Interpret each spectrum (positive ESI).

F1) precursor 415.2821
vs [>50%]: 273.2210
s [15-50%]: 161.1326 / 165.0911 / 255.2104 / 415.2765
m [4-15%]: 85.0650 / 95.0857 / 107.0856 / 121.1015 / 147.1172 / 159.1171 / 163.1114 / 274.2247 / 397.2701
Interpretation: [M+Na]+ of C24H40O4; a weak lead is ChenoDeoxyCholic acid, CC(CCC(=O)O)C1CCC2C3C(O)CC4CC(O)CCC4(C)C3CCC12C or something close to it. (p = 0.51). Retention 402 s.
Structure candidates for C24H40O4 [M+Na]+, most likely first: Deoxycholic acid, CC(CCC(=O)O)C1CCC2C3CCC4CC(O)CCC4(C)C3CC(O)C12C, p=8% | CC(CCC(=O)O)C1CCC2C3CCC4CC(O)CCC4(C)C3C(O)CC12C, p=6% | Avideoxycholic acid, CC(CCC(=O)O)C1C(O)CC2C3CCC4CC(O)CCC4(C)C3CCC21C, p=4% | Isodeoxycholic acid, CC(CCC(=O)O)C1CCC2C3C(O)CC4CCCCC4(C)C3CC(O)C12C, p=4% | ChenoDeoxyCholic acid, CC(CCC(=O)O)C1CCC2C3C(O)CC4CC(O)CCC4(C)C3CCC12C, p=3% | not listed, p=75%
Fragment ions: 397.2701 C24H38NaO3+ | 273.2210 C19H29O+ | 255.2104 C19H27+ | 165.0911 C10H13O2+ | 163.1114 C11H15O+ | 161.1326 C12H17+ | 159.1171 C12H15+ | 147.1172 C11H15+ | 121.1015 C9H13+ | 107.0856 C8H11+ | 95.0857 C7H11+ | 85.0650 C5H9O+

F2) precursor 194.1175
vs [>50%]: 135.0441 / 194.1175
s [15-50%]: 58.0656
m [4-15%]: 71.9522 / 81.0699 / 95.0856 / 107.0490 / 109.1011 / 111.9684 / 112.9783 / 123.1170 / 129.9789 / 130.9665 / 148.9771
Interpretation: Ion C11H16NO2+, likely [M]+ of C11H16NO2; structure open. (p = 0.77). Retention 403 s.
Structure candidates for C11H16NO2 [M]+, most likely first: (4-carboxyphenyl)methyl-trimethylazanium, C[N+](C)(C)Cc1ccc(C(=O)O)cc1, p=48% | (3-carboxyphenyl)methyl-trimethylazanium, C[N+](C)(C)Cc1cccc(C(=O)O)c1, p=3% | not listed, p=49%
Fragment ions: 194.1175 precursor | 135.0441 C8H7O2+ | 123.1170 C9H15+ | 109.1011 C8H13+ | 107.0490 C7H7O+ | 95.0856 C7H11+ | 81.0699 C6H9+ | 58.0656 C3H8N+

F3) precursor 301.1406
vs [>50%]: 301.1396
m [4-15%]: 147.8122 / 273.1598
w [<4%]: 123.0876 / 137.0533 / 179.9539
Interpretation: Best ion formula, uncertain: C16H22NaO4+. Retention 405 s.

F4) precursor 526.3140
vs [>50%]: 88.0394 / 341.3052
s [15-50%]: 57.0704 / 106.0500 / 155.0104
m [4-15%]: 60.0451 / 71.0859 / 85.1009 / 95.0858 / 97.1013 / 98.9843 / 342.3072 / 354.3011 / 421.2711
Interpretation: A weak lead: LPS 18:0, C24H48NO9P, [M+H]+. (p = 0.69). Retention 405 s.
Fragment ions: 421.2711 C21H42O6P+ | 354.3011 C21H40NO3+ | 341.3052 C21H41O3+ | 155.0104 C3H8O5P+ | 106.0500 C3H8NO3+ | 98.9843 H4O4P+ | 97.1013 C7H13+ | 95.0858 C7H11+ | 88.0394 C3H6NO2+ | 85.1009 C6H13+ | 71.0859 C5H11+ | 60.0451 C2H6NO+ | 57.0704 C4H9+

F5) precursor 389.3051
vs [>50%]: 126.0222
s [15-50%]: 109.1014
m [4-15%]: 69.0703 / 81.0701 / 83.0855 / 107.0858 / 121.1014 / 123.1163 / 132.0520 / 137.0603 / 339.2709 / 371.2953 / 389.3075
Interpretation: Best ion formula, uncertain: C25H41O3+. A better scan would help confirm this. Much of the strong signal is not assigned to this ion. Retention 405 s.

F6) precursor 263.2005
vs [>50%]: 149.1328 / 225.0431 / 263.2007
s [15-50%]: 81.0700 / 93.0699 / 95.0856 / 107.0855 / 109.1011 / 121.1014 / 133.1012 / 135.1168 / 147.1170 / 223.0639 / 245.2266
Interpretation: Composition C17H27O2+; not identified further. (p = 0.98). Retention 406 s.
Fragment ions: 263.2007 precursor | 149.1328 C11H17+ | 147.1170 C11H15+ | 135.1168 C10H15+ | 133.1012 C10H13+ | 121.1014 C9H13+ | 109.1011 C8H13+ | 107.0855 C8H11+ | 95.0856 C7H11+ | 93.0699 C7H9+ | 81.0700 C6H9+

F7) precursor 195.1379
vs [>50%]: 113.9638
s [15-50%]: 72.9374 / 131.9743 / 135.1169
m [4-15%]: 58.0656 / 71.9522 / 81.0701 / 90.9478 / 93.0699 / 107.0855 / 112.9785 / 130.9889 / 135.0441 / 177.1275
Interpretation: Ion C12H19O2+, likely [M+H]+ of C12H18O2; structure open. Much of the strong signal is not assigned to this ion. Retention 406 s.

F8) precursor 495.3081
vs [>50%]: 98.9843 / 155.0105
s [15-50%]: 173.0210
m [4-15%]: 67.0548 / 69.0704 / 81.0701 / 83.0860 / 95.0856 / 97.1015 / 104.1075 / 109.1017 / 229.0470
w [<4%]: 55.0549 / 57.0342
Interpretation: Ion C24H48O8P+, likely [M+H]+ of C24H47O8P; structure open. Likely class: Glycerophospholipids. (p = 0.99). Retention 407 s.
Fragment ions: 229.0470 C6H14O7P+ | 173.0210 C3H10O6P+ | 155.0105 C3H8O5P+ | 109.1017 C8H13+ | 98.9843 H4O4P+ | 97.1015 C7H13+ | 95.0856 C7H11+ | 83.0860 C6H11+ | 81.0701 C6H9+ | 69.0704 C5H9+ | 67.0548 C5H7+

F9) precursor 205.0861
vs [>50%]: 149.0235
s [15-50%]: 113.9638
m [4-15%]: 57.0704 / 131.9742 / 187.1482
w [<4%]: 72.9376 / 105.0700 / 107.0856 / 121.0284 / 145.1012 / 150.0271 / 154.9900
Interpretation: [M+H-H2O]+ of C12H14O4, probably Monobutyl phthalate, CCCCOC(=O)c1ccccc1C(=O)O. Likely class: Benzene and substituted derivatives. (p = 0.74). Retention 407 s.
Structure candidates for C12H14O4 [M+H-H2O]+, most likely first: Monobutyl phthalate, CCCCOC(=O)c1ccccc1C(=O)O, p=74% | not listed, p=26%
Fragment ions: 149.0235 C8H5O3+ (piece *C(=O)c1ccccc1C(=O)O) | 57.0704 C4H9+ (piece *CCCC)

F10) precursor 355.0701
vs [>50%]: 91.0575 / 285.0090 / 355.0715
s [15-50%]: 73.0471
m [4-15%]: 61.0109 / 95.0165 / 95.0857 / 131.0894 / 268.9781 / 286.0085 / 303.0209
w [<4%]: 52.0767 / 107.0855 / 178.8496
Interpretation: Likely siloxane background ion. (p = 0.95). Retention 407 s.

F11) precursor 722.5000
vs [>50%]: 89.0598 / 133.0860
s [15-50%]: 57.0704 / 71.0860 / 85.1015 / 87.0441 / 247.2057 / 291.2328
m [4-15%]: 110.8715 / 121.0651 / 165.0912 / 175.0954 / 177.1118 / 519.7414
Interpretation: [M+NH4]+ of C37H68O12; a weak lead is CCCCCCCCCc1ccc(OCCOCCOCCOCCOCCOCCOCCOCCOCCOCCOCCO)cc1 or something close to it. Likely class: Phenol ethers. (p = 0.52). Retention 408 s.
Structure candidates for C37H68O12 [M+NH4]+, most likely first: CCCCCCCCCc1ccc(OCCOCCOCCOCCOCCOCCOCCOCCOCCOCCOCCO)cc1, p=37% | CCCCCCC(C)(C)c1ccc(OCCOCCOCCOCCOCCOCCOCCOCCOCCOCCOCCO)cc1, p=11% | CCC(C)CCC(CC)c1ccc(OCCOCCOCCOCCOCCOCCOCCOCCOCCOCCOCCO)cc1, p=6% | not listed, p=46%
Fragment ions: 291.2328 C19H31O2+ | 247.2057 C17H27O+ | 177.1118 C8H17O4+ | 165.0912 C10H13O2+ | 133.0860 C6H13O3+ | 121.0651 C8H9O+ | 89.0598 C4H9O2+ | 87.0441 C4H7O2+ | 85.1015 C6H13+ | 71.0860 C5H11+ | 57.0704 C4H9+

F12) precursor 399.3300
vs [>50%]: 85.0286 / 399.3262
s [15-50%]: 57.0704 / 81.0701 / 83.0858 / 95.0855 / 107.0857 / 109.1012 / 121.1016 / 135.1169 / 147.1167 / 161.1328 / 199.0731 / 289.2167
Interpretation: By mass alone: 161.1328 C12H17+, 147.1167 C11H15+, 135.1169 C10H15+, 121.1016 C9H13+, 109.1012 C8H13+, 107.0857 C8H11+, 95.0855 C7H11+, 85.0286 C4H5O2+, 83.0858 C6H11+, 81.0701 C6H9+, 57.0704 C4H9+. No formula scored well. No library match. Retention 408 s.

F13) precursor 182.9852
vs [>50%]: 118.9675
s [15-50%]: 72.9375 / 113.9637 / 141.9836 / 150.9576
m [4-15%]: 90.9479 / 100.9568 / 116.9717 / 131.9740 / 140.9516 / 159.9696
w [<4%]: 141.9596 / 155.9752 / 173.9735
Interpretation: Likely inorganic or metal-containing ion. (p = 0.80). Retention 410 s.

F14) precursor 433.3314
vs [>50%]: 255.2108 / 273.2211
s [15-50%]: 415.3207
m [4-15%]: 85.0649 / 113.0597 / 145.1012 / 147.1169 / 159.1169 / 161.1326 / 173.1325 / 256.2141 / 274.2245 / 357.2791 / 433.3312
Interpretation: [M+H]+ of C27H44O4; a weak lead is Barbourgenin, CC1C2C(CC3C4CCC5CC(O)CCC5(C)C4CCC32C)OC12CCC(CO)CO2 or something close to it. (p = 0.50). Retention 410 s.
Fragment ions: 433.3312 precursor | 415.3207 C27H43O3+ | 357.2791 C24H37O2+ | 273.2211 C19H29O+ | 255.2108 C19H27+ | 173.1325 C13H17+ | 161.1326 C12H17+ | 159.1169 C12H15+ | 147.1169 C11H15+ | 145.1012 C11H13+ | 113.0597 C6H9O2+ | 85.0649 C5H9O+

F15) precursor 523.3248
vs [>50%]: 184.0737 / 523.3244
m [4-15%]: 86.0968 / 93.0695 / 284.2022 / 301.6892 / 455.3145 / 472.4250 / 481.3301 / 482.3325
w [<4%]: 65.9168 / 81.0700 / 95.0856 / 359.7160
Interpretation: By mass alone: 95.0856 C7H11+, 93.0695 C7H9+, 86.0968 C5H12N+, 81.0700 C6H9+. No formula scored well. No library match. Retention 410 s.

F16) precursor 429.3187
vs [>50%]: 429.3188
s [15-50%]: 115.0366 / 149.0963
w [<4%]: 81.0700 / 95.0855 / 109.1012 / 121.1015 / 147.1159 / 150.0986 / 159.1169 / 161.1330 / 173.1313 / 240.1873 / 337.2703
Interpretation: Ion C22H46NaO6+, likely [M+Na]+ of C22H46O6; structure open. (p = 0.74). Retention 411 s.
Fragment ions: 429.3188 precursor | 149.0963 C10H13O+ | 147.1159 C11H15+ | 115.0366 C3H8NaO3+ | 109.1012 C8H13+ | 81.0700 C6H9+

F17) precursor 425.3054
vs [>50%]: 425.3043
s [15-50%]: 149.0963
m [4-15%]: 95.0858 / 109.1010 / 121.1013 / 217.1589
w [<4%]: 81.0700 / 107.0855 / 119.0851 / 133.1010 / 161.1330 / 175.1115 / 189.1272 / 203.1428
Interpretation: Ion C28H41O3+, likely [M+H]+ of C28H40O3; structure open. (p = 0.78). Retention 412 s.
Fragment ions: 425.3043 precursor | 217.1589 C15H21O+ | 203.1428 C14H19O+ | 189.1272 C13H17O+ | 175.1115 C12H15O+ | 161.1330 C12H17+ | 149.0963 C10H13O+ | 133.1010 C10H13+ | 121.1013 C9H13+ | 119.0851 C9H11+ | 109.1010 C8H13+ | 107.0855 C8H11+ | 95.0858 C7H11+ | 81.0700 C6H9+

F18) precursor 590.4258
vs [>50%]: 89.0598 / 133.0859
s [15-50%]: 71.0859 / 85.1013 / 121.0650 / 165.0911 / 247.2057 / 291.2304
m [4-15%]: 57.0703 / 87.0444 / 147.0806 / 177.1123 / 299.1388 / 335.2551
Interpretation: [M+NH4]+ of C31H56O9; a weak lead is CCCCCCCCCc1ccc(OCCOCCOCCOCCOCCOCCOCCOCCO)cc1 or something close to it. Likely class: Phenol ethers. (p = 0.53). Retention 413 s.
Structure candidates for C31H56O9 [M+NH4]+, most likely first: CCCCCCCCCc1ccc(OCCOCCOCCOCCOCCOCCOCCOCCO)cc1, p=42% | CCCCCCC(C)(C)c1ccc(OCCOCCOCCOCCOCCOCCOCCOCCO)cc1, p=7% | CCC(C)CCC(CC)c1ccc(OCCOCCOCCOCCOCCOCCOCCOCCO)cc1, p=3% | not listed, p=48%
Fragment ions: 247.2057 C17H27O+ | 165.0911 C10H13O2+ | 147.0806 C10H11O+ | 121.0650 C8H9O+ | 87.0444 C4H7O2+ | 85.1013 C6H13+ | 71.0859 C5H11+ | 57.0703 C4H9+

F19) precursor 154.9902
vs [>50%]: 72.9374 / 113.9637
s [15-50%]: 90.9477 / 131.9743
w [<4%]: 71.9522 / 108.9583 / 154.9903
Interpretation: Likely inorganic or metal-containing ion. (p = 0.80). Retention 414 s.

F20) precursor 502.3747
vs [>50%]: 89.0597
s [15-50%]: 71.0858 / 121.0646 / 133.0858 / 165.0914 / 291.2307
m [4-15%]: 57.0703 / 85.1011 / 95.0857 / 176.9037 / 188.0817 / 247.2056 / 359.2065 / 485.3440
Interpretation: [M+NH4]+ of C27H48O7; a weak lead is CCCCCCCCCc1ccc(OCCOCCOCCOCCOCCOCCO)cc1 or something close to it. Likely class: Benzene and substituted derivatives. (p = 0.51). Retention 414 s.
Structure candidates for C27H48O7 [M+NH4]+, most likely first: CCCCCCC(C)(C)c1ccc(OCCOCCOCCOCCOCCOCCO)cc1, p=21% | CCCCCCCCCc1ccc(OCCOCCOCCOCCOCCOCCO)cc1, p=14% | not listed, p=65%
Fragment ions: 359.2065 C18H31O7+ | 247.2056 C17H27O+ | 165.0914 C10H13O2+ | 121.0646 C8H9O+ | 95.0857 C7H11+ | 85.1011 C6H13+ | 71.0858 C5H11+ | 57.0703 C4H9+

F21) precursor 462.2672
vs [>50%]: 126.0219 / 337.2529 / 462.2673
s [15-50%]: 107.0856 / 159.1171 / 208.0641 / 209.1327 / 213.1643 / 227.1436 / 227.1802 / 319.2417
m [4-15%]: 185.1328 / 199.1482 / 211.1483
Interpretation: Best ion formula, uncertain: C26H40NO4S+. (p = 0.64). Retention 415 s.
Fragment ions: 462.2673 precursor | 337.2529 C24H33O+ | 319.2417 C24H31+ | 227.1802 C17H23+ | 227.1436 C16H19O+ | 213.1643 C16H21+ | 211.1483 C16H19+ | 209.1327 C16H17+ | 208.0641 C7H14NO4S+ | 199.1482 C15H19+ | 185.1328 C14H17+ | 159.1171 C12H15+ | 126.0219 C2H8NO3S+ | 107.0856 C8H11+

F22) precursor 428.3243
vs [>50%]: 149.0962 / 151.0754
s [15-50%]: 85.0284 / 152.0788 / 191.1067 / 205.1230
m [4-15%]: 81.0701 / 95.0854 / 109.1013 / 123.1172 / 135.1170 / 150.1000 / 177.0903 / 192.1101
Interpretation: Composition C28H43O3+; not identified further. Likely class: Prenol lipids. What was isolated is the M+1 isotope of that ion. (p = 0.91). Retention 416 s.

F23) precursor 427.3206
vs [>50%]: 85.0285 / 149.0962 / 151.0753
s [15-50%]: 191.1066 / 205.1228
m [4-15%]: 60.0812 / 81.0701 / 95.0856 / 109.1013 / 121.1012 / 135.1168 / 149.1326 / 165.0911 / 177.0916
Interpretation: Ion C28H43O3+, likely [M+H]+ of C28H42O3; structure open. Likely class: Prenol lipids. (p = 0.82). Retention 418 s.
Fragment ions: 205.1228 C13H17O2+ | 191.1066 C12H15O2+ | 177.0916 C11H13O2+ | 165.0911 C10H13O2+ | 151.0753 C9H11O2+ | 149.1326 C11H17+ | 149.0962 C10H13O+ | 135.1168 C10H15+ | 121.1012 C9H13+ | 109.1013 C8H13+ | 95.0856 C7H11+ | 85.0285 C4H5O2+ | 81.0701 C6H9+

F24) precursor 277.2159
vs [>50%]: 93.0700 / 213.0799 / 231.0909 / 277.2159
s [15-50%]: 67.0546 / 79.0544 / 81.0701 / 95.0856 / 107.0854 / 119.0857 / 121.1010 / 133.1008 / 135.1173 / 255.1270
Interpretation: Composition C18H29O2+; not identified further. (p = 1.00). Retention 418 s.
Fragment ions: 277.2159 precursor | 135.1173 C10H15+ | 133.1008 C10H13+ | 121.1010 C9H13+ | 119.0857 C9H11+ | 107.0854 C8H11+ | 95.0856 C7H11+ | 93.0700 C7H9+ | 81.0701 C6H9+ | 79.0544 C6H7+ | 67.0546 C5H7+

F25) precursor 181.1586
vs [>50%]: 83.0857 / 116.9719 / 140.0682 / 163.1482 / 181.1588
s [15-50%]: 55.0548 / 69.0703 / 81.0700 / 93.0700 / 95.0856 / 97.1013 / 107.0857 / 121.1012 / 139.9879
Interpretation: Composition C12H21O+; not identified further. (p = 1.00). Retention 419 s.
Fragment ions: 181.1588 precursor | 163.1482 C12H19+ | 121.1012 C9H13+ | 107.0857 C8H11+ | 97.1013 C7H13+ | 95.0856 C7H11+ | 93.0700 C7H9+ | 83.0857 C6H11+ | 81.0700 C6H9+ | 69.0703 C5H9+ | 55.0548 C4H7+

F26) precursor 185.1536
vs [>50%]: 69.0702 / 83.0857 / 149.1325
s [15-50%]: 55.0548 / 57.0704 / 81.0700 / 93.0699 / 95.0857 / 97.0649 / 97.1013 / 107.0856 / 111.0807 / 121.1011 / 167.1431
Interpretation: [M+H]+ of C11H20O2; probably delta-Undecalactone, CCCCCCC1CCCC(=O)O1 or a near isomer. (p = 0.80). Retention 419 s.
Structure candidates, most likely first: delta-Undecalactone, CCCCCCC1CCCC(=O)O1 as [M+H]+, p=31% | 11-hydroxyundecanoic acid, O=C(O)CCCCCCCCCCO as [M+H-H2O]+, p=6% | CCCCCCC1(C)CCC(=O)O1 as [M+H]+, p=4% | not listed, p=59%
Fragment ions: 167.1431 C11H19O+ | 149.1325 C11H17+ | 121.1011 C9H13+ | 111.0807 C7H11O+ | 107.0856 C8H11+ | 97.1013 C7H13+ | 97.0649 C6H9O+ | 95.0857 C7H11+ | 93.0699 C7H9+ | 83.0857 C6H11+ | 81.0700 C6H9+ | 69.0702 C5H9+ | 57.0704 C4H9+ | 55.0548 C4H7+

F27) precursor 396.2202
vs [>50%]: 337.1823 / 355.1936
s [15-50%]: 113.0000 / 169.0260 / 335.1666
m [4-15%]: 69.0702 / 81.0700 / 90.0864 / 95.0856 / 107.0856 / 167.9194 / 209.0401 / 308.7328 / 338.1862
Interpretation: By mass alone: 107.0856 C8H11+, 95.0856 C7H11+, 81.0700 C6H9+, 69.0702 C5H9+. No formula scored well. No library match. Retention 420 s.

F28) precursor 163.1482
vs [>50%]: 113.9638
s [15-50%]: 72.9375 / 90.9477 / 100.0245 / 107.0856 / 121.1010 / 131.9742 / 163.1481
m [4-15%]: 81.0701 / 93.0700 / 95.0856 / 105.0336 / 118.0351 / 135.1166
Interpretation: Composition C12H19+; not identified further. A better scan would help confirm this. Much of the strong signal is not assigned to this ion. Retention 421 s.

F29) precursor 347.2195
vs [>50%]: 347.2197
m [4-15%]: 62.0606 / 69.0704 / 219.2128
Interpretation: Best ion formula, uncertain: C19H32NaO4+. A better scan would help confirm this. Retention 421 s.

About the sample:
Source: Mus musculus
MS platform: Q Exactive
Sample metadata: extract: methanol-water (1:1); material: stool; method: C18 reverse phase, positive mode, Q Exactive; time: post stress; treatment: BBS (control); strain: C57BL/6N; sleep: ad libitum; latitude and longitude as deposited: 42.06 N, 87.67 W
Dataset: ONR Primary - Stool
Keywords: sleep, GNPS, ONR, Stool, Metabolomics
